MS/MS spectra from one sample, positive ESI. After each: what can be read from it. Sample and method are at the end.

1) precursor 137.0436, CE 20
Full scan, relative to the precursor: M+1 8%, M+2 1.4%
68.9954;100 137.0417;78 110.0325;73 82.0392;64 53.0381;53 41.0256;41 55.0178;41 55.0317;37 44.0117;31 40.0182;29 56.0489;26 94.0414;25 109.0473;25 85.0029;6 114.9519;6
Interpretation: Precursor loses HCN to 110.0325. Small ions: 110.0325 C4H4N3O+, 109.0473 C3H9O4+, 40.0182 C2H2N+. No confident formula. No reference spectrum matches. RT 2.3 min.

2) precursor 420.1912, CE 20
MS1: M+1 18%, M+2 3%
217.1149;100(C9H17N2O4+) 116.0678;24 153.0963;19 227.1088;14(C8H19O7+) 68.0485;13(C4H6N+) 60.0451;13(C2H6NO+) 127.0381;12(C6H7O3+) 258.0227;12 204.0835;11(C8H14NO5+) 150.0549;11(C8H8NO2+) 277.1108;11 420.1880;11 72.9347;10 126.0565;10 264.0324;10(C8H10NO9+) 228.0856;10(C10H14NO5+) 296.1282;10 207.1183;9
Interpretation: Likely formula C17H29N3O9 ([M+H]+, ion C17H30N3O9+). This scan alone may not settle the call. (p = 0.85). RT 2.3 min.
Possible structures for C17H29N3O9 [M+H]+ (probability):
  CC(=O)NC1C(OC(C)C(N)C(=O)N2CCCC2C(=O)O)OC(CO)C(O)C1O (in silico) (0.16)
  not listed (0.84)

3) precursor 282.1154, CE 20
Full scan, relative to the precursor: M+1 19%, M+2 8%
150.0751;100 73.0268;16 134.0461;11(C5H4N5+) 57.0455;9(C2H5N2+) 45.0358;9 109.0495;7 128.0690;7(C6H10NO2+) 110.0706;7(C5H8N3+) 151.0804;6 117.0407;6 122.0588;6(C7H8NO+) 58.0643;6(C3H8N+) 162.0190;6 53.0377;5(C4H5+) 195.1197;5 135.0478;5 133.0494;5 83.0590;5(C4H7N2+)
Interpretation: Ion formula C11H16N5O4+; adduct and structure open. This scan alone may not settle the call. (p = 0.90). RT 2.3 min.

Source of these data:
Organism or sample type: Homo sapiens
Mass spectrometer: Bruker TIMS tof MS
Study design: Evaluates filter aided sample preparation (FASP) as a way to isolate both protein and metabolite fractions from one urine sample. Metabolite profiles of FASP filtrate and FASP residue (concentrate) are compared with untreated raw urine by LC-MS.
Sample: material: urine; extract: untreated raw urine; factor: Metabolite peak Area; chromatography: Reversed phase; Bruker Intensity Solo 1.8 C18-2 (2.1 × 100 mm 1.8 μm 90 Å); sample source: Urine
Dataset: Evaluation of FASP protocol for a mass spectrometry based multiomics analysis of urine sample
